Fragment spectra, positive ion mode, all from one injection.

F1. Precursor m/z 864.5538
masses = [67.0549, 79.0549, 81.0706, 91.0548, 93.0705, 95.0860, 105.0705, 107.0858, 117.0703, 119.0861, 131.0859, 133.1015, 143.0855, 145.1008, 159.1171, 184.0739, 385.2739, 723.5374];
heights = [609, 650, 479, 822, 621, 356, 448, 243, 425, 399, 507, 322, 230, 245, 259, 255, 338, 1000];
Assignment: Composition C51H79NO8P+; not identified further. This scan alone may not settle the call. RT 551 s.
Peaks: m/z 67.0549 C5H7+; m/z 79.0549 C6H7+; m/z 81.0706 C6H9+; m/z 91.0548 C7H7+; m/z 93.0705 C7H9+; m/z 95.0860 C7H11+; m/z 105.0705 C8H9+; m/z 107.0858 C8H11+; m/z 117.0703 C9H9+; m/z 119.0861 C9H11+; m/z 131.0859 C10H11+; m/z 133.1015 C10H13+; m/z 143.0855 C11H11+; m/z 145.1008 C11H13+; m/z 159.1171 C12H15+; m/z 184.0739 C5H15NO4P+; m/z 723.5374 C49H71O4+

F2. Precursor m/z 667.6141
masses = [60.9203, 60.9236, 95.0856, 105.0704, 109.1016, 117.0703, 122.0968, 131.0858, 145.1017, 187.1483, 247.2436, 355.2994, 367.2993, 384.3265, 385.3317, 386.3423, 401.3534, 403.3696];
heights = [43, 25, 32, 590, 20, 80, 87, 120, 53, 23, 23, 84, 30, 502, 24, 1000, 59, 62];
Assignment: Ion C44H79N2O2+, likely [M+H]+ of C44H78N2O2; structure open. RT 550 s.
Peaks: m/z 105.0704 C8H9+; m/z 117.0703 C9H9+; m/z 122.0968 C8H12N+; m/z 131.0858 C10H11+; m/z 145.1017 C11H13+; m/z 355.2994 C25H39O+; m/z 384.3265 C26H42NO+; m/z 386.3423 C26H44NO+; m/z 401.3534 C26H45N2O+; m/z 403.3696 C26H47N2O+
Candidates for C44H78N2O2 [M+H]+, with the chance of each: 0.11 CCCCCCCCC=CCCCCCCCC(=O)NCc1cccc(CNC(=O)CCCCCCCCCCCCCCCCC)c1 (in silico); 0.06 CCCCCCCCC=CCCCCCCCC(=O)NCc1ccc(CNC(=O)CCCCCCCCCCCCCCCCC)cc1 (in silico); 0.83 not listed

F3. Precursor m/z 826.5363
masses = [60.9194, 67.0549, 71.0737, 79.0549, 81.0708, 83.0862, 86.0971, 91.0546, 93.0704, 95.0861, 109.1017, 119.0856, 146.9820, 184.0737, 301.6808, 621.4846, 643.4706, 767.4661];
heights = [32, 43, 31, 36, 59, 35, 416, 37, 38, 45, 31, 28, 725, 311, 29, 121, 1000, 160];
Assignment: Ion C46H78NNaO8P+, likely [M+Na]+ of C46H78NO8P; structure open. RT 523 s.
Peaks: m/z 67.0549 C5H7+; m/z 81.0708 C6H9+; m/z 86.0971 C5H12N+; m/z 95.0861 C7H11+; m/z 146.9820 C2H5NaO4P+; m/z 767.4661 C43H69NaO8P+

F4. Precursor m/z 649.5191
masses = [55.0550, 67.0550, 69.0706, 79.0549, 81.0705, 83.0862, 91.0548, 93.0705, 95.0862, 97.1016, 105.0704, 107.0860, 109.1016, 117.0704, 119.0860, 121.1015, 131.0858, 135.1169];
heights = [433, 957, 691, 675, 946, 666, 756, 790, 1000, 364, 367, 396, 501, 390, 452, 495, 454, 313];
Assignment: Fragments with one fitting formula: 135.1169 C10H15+, 131.0858 C10H11+, 121.1015 C9H13+, 119.0860 C9H11+, 117.0704 C9H9+, 109.1016 C8H13+, 107.0860 C8H11+, 105.0704 C8H9+, 97.1016 C7H13+, 95.0862 C7H11+, 93.0705 C7H9+, 91.0548 C7H7+, 83.0862 C6H11+, 81.0705 C6H9+, 79.0549 C6H7+, 69.0706 C5H9+, 67.0550 C5H7+, 55.0550 C4H7+. RT 537 s.

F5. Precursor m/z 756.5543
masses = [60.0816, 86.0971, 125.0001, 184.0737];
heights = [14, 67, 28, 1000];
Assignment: Ion C42H79NO8P+, likely [M+H]+ of C42H78NO8P; structure open. RT 560 s.
Peaks: m/z 86.0971 C5H12N+; m/z 184.0737 C5H15NO4P+

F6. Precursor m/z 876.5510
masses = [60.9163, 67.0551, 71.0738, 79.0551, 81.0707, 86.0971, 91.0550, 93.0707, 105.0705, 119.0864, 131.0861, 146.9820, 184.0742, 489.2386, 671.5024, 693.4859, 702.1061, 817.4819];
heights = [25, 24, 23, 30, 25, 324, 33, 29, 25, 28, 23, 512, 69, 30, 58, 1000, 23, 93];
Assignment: Likely the lipid PC 42:10 (C50H80NO8P, [M+Na]+). RT 520 s.
Peaks: m/z 86.0971 C5H12N+; m/z 146.9820 C2H5NaO4P+; m/z 817.4819 C47H71NaO8P+

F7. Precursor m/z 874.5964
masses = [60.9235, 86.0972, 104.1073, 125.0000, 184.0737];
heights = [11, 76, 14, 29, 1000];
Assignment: Likely the lipid PC 42:8;O (C50H84NO9P, [M+H]+). RT 559 s.
Peaks: m/z 86.0972 C5H12N+; m/z 184.0737 C5H15NO4P+

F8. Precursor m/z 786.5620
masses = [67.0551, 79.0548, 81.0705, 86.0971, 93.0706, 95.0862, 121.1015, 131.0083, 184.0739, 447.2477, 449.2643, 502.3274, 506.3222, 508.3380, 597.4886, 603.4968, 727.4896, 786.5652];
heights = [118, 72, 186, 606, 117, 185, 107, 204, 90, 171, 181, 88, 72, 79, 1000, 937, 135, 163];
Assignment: Losses from the precursor: C3H9N to 727.4896. Fragments with one fitting formula: 121.1015 C9H13+, 95.0862 C7H11+, 93.0706 C7H9+, 86.0971 C5H12N+, 81.0705 C6H9+, 79.0548 C6H7+, 67.0551 C5H7+. RT 521 s.

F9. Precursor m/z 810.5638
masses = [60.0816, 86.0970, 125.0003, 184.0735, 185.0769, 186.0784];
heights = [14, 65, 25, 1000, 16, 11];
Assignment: Tentative composition C45H81NO9P+. RT 535 s.
Peaks: m/z 86.0970 C5H12N+; m/z 184.0735 C5H15NO4P+

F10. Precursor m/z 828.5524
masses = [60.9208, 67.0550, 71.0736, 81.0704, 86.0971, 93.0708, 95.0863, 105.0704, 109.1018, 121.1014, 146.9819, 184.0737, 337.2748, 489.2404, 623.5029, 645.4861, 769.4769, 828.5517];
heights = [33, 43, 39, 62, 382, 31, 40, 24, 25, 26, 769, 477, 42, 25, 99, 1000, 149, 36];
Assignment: Ion C46H80NNaO8P+, likely [M+Na]+ of C46H80NO8P; structure open. RT 550 s.
Peaks: m/z 67.0550 C5H7+; m/z 81.0704 C6H9+; m/z 86.0971 C5H12N+; m/z 95.0863 C7H11+; m/z 146.9819 C2H5NaO4P+; m/z 337.2748 C21H37O3+; m/z 828.5517 C46H80NNaO8P+ (precursor)

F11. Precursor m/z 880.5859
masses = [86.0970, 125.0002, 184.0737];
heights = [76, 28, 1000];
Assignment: Tentative composition C52H83NO8P+. RT 544 s.
Peaks: m/z 86.0970 C5H12N+; m/z 184.0737 C5H15NO4P+

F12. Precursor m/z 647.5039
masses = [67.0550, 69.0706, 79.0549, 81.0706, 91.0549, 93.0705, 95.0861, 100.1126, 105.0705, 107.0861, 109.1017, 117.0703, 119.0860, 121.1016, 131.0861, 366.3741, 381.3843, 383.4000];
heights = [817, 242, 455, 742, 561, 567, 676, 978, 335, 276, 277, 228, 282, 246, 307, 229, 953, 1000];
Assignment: Tentative composition C43H67O4+. This scan alone may not settle the call. RT 543 s.
Peaks: m/z 67.0550 C5H7+; m/z 69.0706 C5H9+; m/z 79.0549 C6H7+; m/z 81.0706 C6H9+; m/z 91.0549 C7H7+; m/z 93.0705 C7H9+; m/z 95.0861 C7H11+; m/z 105.0705 C8H9+; m/z 107.0861 C8H11+; m/z 109.1017 C8H13+; m/z 117.0703 C9H9+; m/z 119.0860 C9H11+; m/z 121.1016 C9H13+; m/z 131.0861 C10H11+

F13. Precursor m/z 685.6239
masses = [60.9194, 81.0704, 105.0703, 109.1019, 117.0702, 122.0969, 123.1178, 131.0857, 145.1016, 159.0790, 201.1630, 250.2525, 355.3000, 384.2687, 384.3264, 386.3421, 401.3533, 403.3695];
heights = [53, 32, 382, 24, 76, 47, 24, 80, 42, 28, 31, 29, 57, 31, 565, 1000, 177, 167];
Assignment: Ion C44H81N2O3+, likely [M+H]+ of C44H80N2O3; structure open. Likely class: Fatty Acyls. RT 558 s.
Peaks: m/z 105.0703 C8H9+; m/z 117.0702 C9H9+; m/z 122.0969 C8H12N+; m/z 131.0857 C10H11+; m/z 145.1016 C11H13+; m/z 355.3000 C25H39O+; m/z 384.3264 C26H42NO+; m/z 386.3421 C26H44NO+; m/z 401.3533 C26H45N2O+; m/z 403.3695 C26H47N2O+
Candidates for C44H80N2O3 [M+H]+, with the chance of each: 0.30 CCCCCCCCCCCCCCCCCC(=O)NCc1cccc(CNC(=O)CCCCCCCCCCC(O)CCCCCC)c1; 0.70 not listed

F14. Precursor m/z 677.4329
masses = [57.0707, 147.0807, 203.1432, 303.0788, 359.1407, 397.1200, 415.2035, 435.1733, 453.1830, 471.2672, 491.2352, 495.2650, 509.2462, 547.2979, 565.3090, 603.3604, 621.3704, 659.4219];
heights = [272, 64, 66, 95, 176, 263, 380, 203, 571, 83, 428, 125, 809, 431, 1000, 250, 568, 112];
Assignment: Tentative composition C42H62O5P+. RT 523 s.
Peaks: m/z 57.0707 C4H9+; m/z 147.0807 C10H11O+; m/z 203.1432 C14H19O+; m/z 303.0788 C16H16O4P+; m/z 359.1407 C20H24O4P+; m/z 397.1200 C22H22O5P+; m/z 415.2035 C24H32O4P+; m/z 435.1733 C26H28O4P+; m/z 453.1830 C26H30O5P+; m/z 471.2672 C28H40O4P+; m/z 491.2352 C30H36O4P+; m/z 509.2462 C30H38O5P+; m/z 547.2979 C34H44O4P+; m/z 565.3090 C34H46O5P+; m/z 603.3604 C38H52O4P+; m/z 621.3704 C38H54O5P+; m/z 659.4219 C42H60O4P+

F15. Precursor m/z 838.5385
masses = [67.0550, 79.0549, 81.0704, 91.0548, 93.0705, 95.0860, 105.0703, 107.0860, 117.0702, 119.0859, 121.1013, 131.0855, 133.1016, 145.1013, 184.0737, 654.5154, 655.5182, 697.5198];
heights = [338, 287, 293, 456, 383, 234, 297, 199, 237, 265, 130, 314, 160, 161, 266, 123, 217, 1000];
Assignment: Composition C49H77NO8P+; not identified further. Likely class: Glycerophospholipids. RT 535 s.
Peaks: m/z 67.0550 C5H7+; m/z 79.0549 C6H7+; m/z 81.0704 C6H9+; m/z 91.0548 C7H7+; m/z 93.0705 C7H9+; m/z 95.0860 C7H11+; m/z 105.0703 C8H9+; m/z 107.0860 C8H11+; m/z 117.0702 C9H9+; m/z 119.0859 C9H11+; m/z 121.1013 C9H13+; m/z 131.0855 C10H11+; m/z 133.1016 C10H13+; m/z 145.1013 C11H13+; m/z 184.0737 C5H15NO4P+

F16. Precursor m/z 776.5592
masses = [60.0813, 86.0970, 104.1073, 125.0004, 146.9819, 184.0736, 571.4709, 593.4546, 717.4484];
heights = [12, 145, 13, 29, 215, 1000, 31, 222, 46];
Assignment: Ion C45H79NO7P+, likely [M+H]+ of C45H78NO7P; structure open. RT 536 s.
Peaks: m/z 86.0970 C5H12N+; m/z 184.0736 C5H15NO4P+; m/z 593.4546 C32H66O7P+

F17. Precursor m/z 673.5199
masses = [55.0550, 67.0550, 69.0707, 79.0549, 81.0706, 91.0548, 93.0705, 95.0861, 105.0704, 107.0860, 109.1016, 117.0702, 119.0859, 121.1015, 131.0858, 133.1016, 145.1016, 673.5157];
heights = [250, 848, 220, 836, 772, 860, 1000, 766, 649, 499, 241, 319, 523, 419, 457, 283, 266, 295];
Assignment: Tentative composition C45H69O4+. RT 559 s.
Peaks: m/z 55.0550 C4H7+; m/z 67.0550 C5H7+; m/z 69.0707 C5H9+; m/z 79.0549 C6H7+; m/z 81.0706 C6H9+; m/z 91.0548 C7H7+; m/z 93.0705 C7H9+; m/z 95.0861 C7H11+; m/z 105.0704 C8H9+; m/z 107.0860 C8H11+; m/z 109.1016 C8H13+; m/z 117.0702 C9H9+; m/z 119.0859 C9H11+; m/z 121.1015 C9H13+; m/z 131.0858 C10H11+; m/z 133.1016 C10H13+; m/z 145.1016 C11H13+; m/z 673.5157 C45H69O4+ (precursor)

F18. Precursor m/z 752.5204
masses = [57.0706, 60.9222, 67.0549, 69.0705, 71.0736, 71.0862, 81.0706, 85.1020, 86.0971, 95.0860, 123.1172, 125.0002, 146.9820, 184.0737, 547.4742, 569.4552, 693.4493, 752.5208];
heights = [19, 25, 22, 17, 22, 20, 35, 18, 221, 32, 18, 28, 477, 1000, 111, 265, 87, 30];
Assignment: Tentative composition C40H76NNaO8P+. RT 547 s.
Peaks: m/z 86.0971 C5H12N+; m/z 146.9820 C2H5NaO4P+; m/z 693.4493 C37H67NaO8P+; m/z 752.5208 C40H76NNaO8P+ (precursor)

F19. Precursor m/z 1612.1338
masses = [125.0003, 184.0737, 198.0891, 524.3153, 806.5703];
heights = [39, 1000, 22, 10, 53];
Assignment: Likely the lipid PC 38:6 (C46H80NO8P, [2M+H]+). This ion alone may not settle the call. RT 556 s.
Peaks: m/z 184.0737 C5H15NO4P+

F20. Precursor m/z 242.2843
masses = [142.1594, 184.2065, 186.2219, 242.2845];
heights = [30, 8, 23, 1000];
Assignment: [M]+ of C16H36N; best candidate, uncertain: Tetrabutylammonium, CCCC[N+](CCCC)(CCCC)CCCC. RT 525 s.
Peaks: m/z 142.1594 C9H20N+; m/z 184.2065 C12H26N+; m/z 186.2219 C12H28N+; m/z 242.2845 C16H36N+ (precursor)
Candidates for C16H36N [M]+, with the chance of each: 0.54 Tetrabutylammonium, CCCC[N+](CCCC)(CCCC)CCCC; 0.46 not listed

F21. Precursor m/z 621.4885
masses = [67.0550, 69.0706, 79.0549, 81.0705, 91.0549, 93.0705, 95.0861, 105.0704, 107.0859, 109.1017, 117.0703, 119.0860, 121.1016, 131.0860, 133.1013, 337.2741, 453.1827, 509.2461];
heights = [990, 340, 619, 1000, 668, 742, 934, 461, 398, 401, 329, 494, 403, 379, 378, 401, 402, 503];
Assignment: Tentative composition C41H65O4+. RT 524 s.
Peaks: m/z 67.0550 C5H7+; m/z 69.0706 C5H9+; m/z 79.0549 C6H7+; m/z 81.0705 C6H9+; m/z 91.0549 C7H7+; m/z 93.0705 C7H9+; m/z 95.0861 C7H11+; m/z 105.0704 C8H9+; m/z 107.0859 C8H11+; m/z 109.1017 C8H13+; m/z 117.0703 C9H9+; m/z 119.0860 C9H11+; m/z 121.1016 C9H13+; m/z 131.0860 C10H11+; m/z 133.1013 C10H13+; m/z 337.2741 C21H37O3+

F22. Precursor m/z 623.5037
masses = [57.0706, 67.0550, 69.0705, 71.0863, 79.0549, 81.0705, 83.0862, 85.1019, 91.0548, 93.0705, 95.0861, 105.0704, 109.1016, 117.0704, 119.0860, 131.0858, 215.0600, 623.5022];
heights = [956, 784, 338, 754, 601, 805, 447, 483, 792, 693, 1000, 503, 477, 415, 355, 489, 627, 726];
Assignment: Tentative composition C41H67O4+. RT 538 s.
Peaks: m/z 57.0706 C4H9+; m/z 67.0550 C5H7+; m/z 69.0705 C5H9+; m/z 71.0863 C5H11+; m/z 79.0549 C6H7+; m/z 81.0705 C6H9+; m/z 83.0862 C6H11+; m/z 85.1019 C6H13+; m/z 91.0548 C7H7+; m/z 93.0705 C7H9+; m/z 95.0861 C7H11+; m/z 105.0704 C8H9+; m/z 109.1016 C8H13+; m/z 117.0704 C9H9+; m/z 119.0860 C9H11+; m/z 131.0858 C10H11+; m/z 623.5022 C41H67O4+ (precursor)

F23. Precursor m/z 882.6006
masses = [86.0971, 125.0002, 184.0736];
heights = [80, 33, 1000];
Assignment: Likely the lipid PC 44:10 (C52H84NO8P, [M+H]+). RT 556 s.
Peaks: m/z 86.0971 C5H12N+; m/z 184.0736 C5H15NO4P+

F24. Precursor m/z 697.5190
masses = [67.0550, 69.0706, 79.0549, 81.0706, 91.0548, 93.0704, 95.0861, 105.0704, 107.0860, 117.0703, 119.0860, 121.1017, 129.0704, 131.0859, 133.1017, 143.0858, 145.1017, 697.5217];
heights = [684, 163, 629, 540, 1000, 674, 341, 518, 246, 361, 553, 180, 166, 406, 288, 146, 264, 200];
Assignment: Ranked ion formulas (unconfirmed): C47H69O4+ (100% of fragment height); C40H74O7P+ (100% of fragment height). Top candidate: [M+H]+ of C47H68O4. If C47H69O4+: fragments: 145.1017 C11H13+, 143.0858 C11H11+, 133.1017 C10H13+, 131.0859 C10H11+, 129.0704 C10H9+, 121.1017 C9H13+, 119.0860 C9H11+, 117.0703 C9H9+, 107.0860 C8H11+, 105.0704 C8H9+, 95.0861 C7H11+, 93.0704 C7H9+, 91.0548 C7H7+, 81.0706 C6H9+, 79.0549 C6H7+, 69.0706 C5H9+, 67.0550 C5H7+. RT 554 s.

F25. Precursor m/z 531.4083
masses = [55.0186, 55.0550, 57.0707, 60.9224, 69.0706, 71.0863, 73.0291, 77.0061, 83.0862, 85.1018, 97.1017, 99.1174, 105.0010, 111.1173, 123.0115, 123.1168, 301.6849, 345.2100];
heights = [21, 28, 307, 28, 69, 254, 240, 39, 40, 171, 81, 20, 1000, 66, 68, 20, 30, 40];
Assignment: Likely CCCCCCCCCCCCOC(=O)CCSCCC(=O)OCCCCCCC(O)CCCCC or a close isomer (C30H58O5S, [M+H]+). RT 528 s.
Peaks: m/z 57.0707 C4H9+; m/z 69.0706 C5H9+; m/z 71.0863 C5H11+; m/z 73.0291 C3H5O2+; m/z 85.1018 C6H13+; m/z 97.1017 C7H13+; m/z 105.0010 C3H5O2S+; m/z 111.1173 C8H15+; m/z 123.0115 C3H7O3S+
Candidates for C30H58O5S [M+H]+, with the chance of each: 0.30 Didodecyl 3,3'-sulphinylbispropionate, CCCCCCCCCCCCOC(=O)CC[S+]([O-])CCC(=O)OCCCCCCCCCCCC; 0.05 CCCCCCCCCCCCOC(=O)CCSCCC(=O)OCCCCCCC(O)CCCCC; 0.04 CCCCCCCCCCCCOC(=O)CCSCC(O)C(=O)OCCCCCCCCCCCC; 0.03 CC(C)CCCCCCCCCOC(=O)CC[S+]([O-])CCC(=O)OCCCCCCCCCC(C)C (in silico); 0.03 CCCCCCCCCCCCOC(=O)CCSCCC(=O)OCCCCCCCCCCCCO (in silico); 0.55 not listed

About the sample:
Source: Danio rerio
Acquired on: Thermo Q Exactive HF-X Orbitrap
Run details: material: muscle; genotype: tango2 mutant; time: 4 weeks; method: reversed phase C18, positive/negative switching, lipidomics; chromatography: Reversed phase; ACQUITY UPLC BEH C18 (100 x 2.1mm,1.7um)
Study: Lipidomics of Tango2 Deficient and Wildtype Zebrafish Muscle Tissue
